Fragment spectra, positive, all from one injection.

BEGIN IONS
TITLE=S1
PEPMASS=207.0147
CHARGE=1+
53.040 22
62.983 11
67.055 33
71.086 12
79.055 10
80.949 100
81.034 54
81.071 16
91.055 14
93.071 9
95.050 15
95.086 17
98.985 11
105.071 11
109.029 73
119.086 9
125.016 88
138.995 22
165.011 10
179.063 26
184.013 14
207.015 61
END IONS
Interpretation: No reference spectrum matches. No formula scored well. tR 20 s.

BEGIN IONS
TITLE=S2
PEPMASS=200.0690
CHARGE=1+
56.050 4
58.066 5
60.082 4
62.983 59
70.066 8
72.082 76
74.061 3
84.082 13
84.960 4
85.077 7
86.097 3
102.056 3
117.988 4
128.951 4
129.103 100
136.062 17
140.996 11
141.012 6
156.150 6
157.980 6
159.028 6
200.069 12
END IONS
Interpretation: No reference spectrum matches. No formula scored well. Losses from the precursor: C3H9N to 140.996. Fragments with one fitting formula: 85.077 C4H9N2+, 72.082 C4H10N+, 70.066 C4H8N+. tR 17 s.

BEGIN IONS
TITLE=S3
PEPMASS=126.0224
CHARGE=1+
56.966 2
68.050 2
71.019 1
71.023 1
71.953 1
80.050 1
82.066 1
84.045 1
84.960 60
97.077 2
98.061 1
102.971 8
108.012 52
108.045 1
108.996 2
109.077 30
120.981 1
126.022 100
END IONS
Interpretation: [M+H]+ of C2H7NO3S: Taurine, NCCS(=O)(=O)O. tR 18 s.

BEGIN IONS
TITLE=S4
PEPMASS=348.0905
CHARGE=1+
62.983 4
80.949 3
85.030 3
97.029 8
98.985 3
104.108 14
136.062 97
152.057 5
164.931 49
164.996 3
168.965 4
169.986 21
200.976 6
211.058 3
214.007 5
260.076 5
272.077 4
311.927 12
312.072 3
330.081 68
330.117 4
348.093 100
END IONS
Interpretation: [M+Na]+ of C11H19NO10, probably N-Glycolylneuraminic acid, O=C(CO)NC1C(O)CC(O)(C(=O)O)OC1C(O)C(O)CO. Estimated probability 0.82. tR 21 s.
Fragment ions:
348.093 = C11H19NNaO10+ precursor
330.081 = C11H17NNaO9+ loss of H2O
272.077 = C11H14NO7+ loss of H5NaO3
260.076 = C8H15NNaO7+ loss of C3H4O3
152.057 = C4H10NO5+ loss of C7H9NaO5
136.062 = C4H10NO4+
104.108 = C5H14NO+
97.029 = C5H5O2+
Candidates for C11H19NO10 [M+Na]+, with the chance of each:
N-Glycolylneuraminic acid, O=C(CO)NC1C(O)CC(O)(C(=O)O)OC1C(O)C(O)CO, p=0.82
other, p=0.18

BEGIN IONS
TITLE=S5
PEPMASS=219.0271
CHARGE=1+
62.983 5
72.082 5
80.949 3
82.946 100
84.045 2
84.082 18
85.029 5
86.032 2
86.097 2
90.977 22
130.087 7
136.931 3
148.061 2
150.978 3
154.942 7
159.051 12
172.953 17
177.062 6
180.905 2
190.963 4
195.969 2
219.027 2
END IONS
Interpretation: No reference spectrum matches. No formula scored well. Fragments with one fitting formula: 85.029 C4H5O2+. tR 16 s.

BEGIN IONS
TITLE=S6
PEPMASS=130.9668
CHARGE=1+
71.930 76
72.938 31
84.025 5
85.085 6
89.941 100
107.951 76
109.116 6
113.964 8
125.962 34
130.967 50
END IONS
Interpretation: Likely inorganic or metal-containing ion. Estimated probability 0.80. tR 14 s.

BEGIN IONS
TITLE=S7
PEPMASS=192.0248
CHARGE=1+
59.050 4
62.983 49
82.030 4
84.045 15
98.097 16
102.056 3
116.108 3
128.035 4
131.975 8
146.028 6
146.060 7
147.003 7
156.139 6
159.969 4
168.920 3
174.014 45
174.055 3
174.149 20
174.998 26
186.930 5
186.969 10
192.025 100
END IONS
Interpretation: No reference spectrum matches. No formula scored well. Losses from the precursor: NH3 to 174.998, H2O to 174.014, CH3NO to 147.003, C5H7NO3 to 62.983. tR 20 s.

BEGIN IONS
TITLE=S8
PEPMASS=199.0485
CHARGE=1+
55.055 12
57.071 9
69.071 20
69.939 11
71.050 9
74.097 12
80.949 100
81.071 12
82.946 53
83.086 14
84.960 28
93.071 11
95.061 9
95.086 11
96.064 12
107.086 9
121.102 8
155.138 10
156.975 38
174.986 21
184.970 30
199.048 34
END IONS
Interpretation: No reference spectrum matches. No formula scored well. Fragments with one fitting formula: 95.061 C5H7N2+. tR 18 s.

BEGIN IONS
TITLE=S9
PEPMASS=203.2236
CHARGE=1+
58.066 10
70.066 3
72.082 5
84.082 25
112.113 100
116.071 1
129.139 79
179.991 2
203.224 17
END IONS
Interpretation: Ion formula C10H27N4+; adduct and structure open. Class: Organonitrogen compounds. Estimated probability 1.00. tR 16 s.
Fragment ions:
203.224 = C10H27N4+ precursor
129.139 = C7H17N2+ loss of C3H10N2
84.082 = C5H10N+ loss of C5H17N3
72.082 = C4H10N+ loss of C6H17N3
58.066 = C3H8N+ loss of C7H19N3

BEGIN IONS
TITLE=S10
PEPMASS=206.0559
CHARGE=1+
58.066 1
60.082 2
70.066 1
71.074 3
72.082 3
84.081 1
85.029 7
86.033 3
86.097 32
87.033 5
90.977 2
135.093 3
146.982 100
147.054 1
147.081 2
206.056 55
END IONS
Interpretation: [M+Na]+ of C5H14NO4P, probably Phosphocholine, C[N+](C)(C)CCOP(=O)([O-])O. Estimated probability 0.90. tR 16 s.
Fragment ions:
206.056 = C5H14NNaO4P+ precursor
146.982 = C2H5NaO4P+ loss of C3H9N
86.097 = C5H12N+ loss of H2NaO4P
Candidates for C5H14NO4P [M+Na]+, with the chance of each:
Phosphocholine, C[N+](C)(C)CCOP(=O)([O-])O, p=0.90
other, p=0.10

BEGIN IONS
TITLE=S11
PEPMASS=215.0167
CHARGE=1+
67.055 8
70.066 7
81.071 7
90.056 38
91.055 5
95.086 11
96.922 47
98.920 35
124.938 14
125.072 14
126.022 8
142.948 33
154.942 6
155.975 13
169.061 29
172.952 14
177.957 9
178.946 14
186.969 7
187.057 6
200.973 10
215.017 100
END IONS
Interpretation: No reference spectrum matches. No formula scored well. tR 19 s.

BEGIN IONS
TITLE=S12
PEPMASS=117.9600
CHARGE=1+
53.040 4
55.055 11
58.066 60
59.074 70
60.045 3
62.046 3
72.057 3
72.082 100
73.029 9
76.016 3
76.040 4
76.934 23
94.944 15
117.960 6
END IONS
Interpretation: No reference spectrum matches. No formula scored well. tR 14 s.

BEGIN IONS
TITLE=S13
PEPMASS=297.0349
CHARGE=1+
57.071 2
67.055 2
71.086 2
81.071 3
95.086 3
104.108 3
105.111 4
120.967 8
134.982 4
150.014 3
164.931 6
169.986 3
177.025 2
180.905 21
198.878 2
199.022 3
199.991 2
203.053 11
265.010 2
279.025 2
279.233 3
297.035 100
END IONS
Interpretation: Ion C7H15NaO9P+, likely [M+Na]+ of C7H15O9P; structure open. tR 20 s.

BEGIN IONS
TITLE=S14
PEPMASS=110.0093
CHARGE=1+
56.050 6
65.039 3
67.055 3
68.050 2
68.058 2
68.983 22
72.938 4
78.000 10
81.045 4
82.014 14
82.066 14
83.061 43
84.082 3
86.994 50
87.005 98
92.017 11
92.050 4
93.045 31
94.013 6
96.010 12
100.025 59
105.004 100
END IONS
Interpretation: Reads as magnesium adduct ion (MgC3H4NO2+). Estimated probability 0.83. tR 18 s.

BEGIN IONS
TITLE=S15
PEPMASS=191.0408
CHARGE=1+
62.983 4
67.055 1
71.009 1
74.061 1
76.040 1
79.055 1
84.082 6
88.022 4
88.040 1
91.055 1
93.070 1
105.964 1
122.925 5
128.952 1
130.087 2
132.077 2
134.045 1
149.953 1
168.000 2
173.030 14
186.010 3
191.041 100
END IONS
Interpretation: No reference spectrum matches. No formula scored well. Losses from the precursor: H2O to 173.030. tR 17 s.

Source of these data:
Sample origin: Mus musculus
Instrument: Q Exactive Plus
This injection: material: lung tissue; health: influenza; latitude and longitude as deposited: 35.19 N, 97.44 W; method: C8 reverse phase, positive polarity, ddMS2, Q Exactive Plus; treatment: influenza A virus infection; extract: methanol-water then dichloromethane-methanol
Title: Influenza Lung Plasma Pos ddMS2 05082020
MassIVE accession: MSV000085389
